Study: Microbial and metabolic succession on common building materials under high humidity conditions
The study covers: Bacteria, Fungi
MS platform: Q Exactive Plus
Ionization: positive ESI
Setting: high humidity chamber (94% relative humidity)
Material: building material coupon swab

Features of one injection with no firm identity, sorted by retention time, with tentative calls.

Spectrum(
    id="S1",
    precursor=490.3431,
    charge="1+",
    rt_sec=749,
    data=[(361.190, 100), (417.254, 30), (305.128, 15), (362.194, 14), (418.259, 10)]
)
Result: Tentative composition C29H49NO3P+. This ion alone may not settle the call.

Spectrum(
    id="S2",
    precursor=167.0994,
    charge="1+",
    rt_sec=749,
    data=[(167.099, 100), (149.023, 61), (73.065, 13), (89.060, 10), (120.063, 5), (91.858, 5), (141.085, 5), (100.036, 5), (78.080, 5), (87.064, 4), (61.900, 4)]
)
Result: No formula scored well. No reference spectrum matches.

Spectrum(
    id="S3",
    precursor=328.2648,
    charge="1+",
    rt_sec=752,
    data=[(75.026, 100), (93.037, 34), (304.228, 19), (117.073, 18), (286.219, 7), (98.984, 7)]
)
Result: Tentative formulas, best first: C19H38NOS+ 0.29. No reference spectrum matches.
